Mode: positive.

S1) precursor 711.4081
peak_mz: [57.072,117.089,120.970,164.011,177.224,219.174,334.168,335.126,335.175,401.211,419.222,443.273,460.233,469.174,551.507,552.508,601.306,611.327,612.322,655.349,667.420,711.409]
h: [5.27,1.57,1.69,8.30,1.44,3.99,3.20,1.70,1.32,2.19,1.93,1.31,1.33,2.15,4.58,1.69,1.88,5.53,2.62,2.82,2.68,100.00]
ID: Neutral losses: CO2 to 667.420, C4H8 to 655.349. Formula: undetermined. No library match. tR 2.7 min.

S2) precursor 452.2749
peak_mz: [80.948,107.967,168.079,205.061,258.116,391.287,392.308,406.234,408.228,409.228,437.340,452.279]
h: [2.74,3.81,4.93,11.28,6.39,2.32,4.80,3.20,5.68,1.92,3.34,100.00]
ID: Ion C26H39NNaO4+, likely [M+Na]+ of C26H39NO4; structure open. Likely class: Prenol lipids. Another ion of the same compound would help confirm this. (p = 0.89). tR 2.9 min.
Fragment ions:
452.279: precursor
406.234: C24H33NNaO3+ loss of C2H6O
205.061: C13H10NaO+

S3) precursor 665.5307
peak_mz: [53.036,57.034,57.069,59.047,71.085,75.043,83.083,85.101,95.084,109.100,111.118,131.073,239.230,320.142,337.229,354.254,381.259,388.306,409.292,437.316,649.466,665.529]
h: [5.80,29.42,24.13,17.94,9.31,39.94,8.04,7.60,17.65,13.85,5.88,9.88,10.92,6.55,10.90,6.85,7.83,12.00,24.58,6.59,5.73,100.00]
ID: Low-mass fragments fit 111.118 C8H15+, 85.101 C6H13+, 75.043 C3H7O2+, 71.085 C5H11+, 57.069 C4H9+, 57.034 C3H5O+. Formula: undetermined. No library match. tR 3.0 min.

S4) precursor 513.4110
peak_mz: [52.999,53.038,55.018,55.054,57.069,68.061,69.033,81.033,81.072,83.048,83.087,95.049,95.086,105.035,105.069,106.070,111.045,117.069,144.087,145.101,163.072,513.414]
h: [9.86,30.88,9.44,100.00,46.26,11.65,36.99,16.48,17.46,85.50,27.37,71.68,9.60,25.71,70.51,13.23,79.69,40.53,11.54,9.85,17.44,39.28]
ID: Low-mass fragments fit 145.101 C11H13+, 95.086 C7H11+, 83.087 C6H11+, 57.069 C4H9+, 55.054 C4H7+, 55.018 C3H3O+. Formula: undetermined. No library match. tR 3.2 min.

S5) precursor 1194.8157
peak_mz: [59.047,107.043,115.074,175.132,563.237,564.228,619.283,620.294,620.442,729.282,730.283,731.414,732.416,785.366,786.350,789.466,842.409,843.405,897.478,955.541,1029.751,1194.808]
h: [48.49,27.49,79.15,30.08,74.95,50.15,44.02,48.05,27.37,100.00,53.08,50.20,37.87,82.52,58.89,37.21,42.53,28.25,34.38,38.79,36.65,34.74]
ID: Tentative composition C73H112NO12+. Another ion of the same compound would help confirm this. (p = 0.68). tR 3.4 min.
Fragment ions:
1194.808: precursor
897.478: C53H69O12+
842.409: C48H60NO12+
789.466: C51H65O7+
786.350: C44H52NO12+
732.416: C47H58NO6+
731.414: C44H59O9+
730.283: C40H44NO12+
729.282: C41H45O12+
175.132: C9H19O3+
115.074: C6H11O2+

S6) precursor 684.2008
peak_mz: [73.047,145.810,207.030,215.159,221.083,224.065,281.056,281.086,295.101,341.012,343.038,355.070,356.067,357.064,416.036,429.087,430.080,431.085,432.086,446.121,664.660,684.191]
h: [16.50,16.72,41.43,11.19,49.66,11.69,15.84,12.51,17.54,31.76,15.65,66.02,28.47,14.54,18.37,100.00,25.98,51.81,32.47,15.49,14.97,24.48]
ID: Reads as siloxane background ion. A better scan would help confirm this. (p = 0.93). tR 4.0 min.

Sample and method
Species: Antarctic bacteria
Instrument: Agilent QTOF
Title: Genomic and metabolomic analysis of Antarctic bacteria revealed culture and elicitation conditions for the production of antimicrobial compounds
Tags: Metabolome, Antarctic, Bacteria
Repository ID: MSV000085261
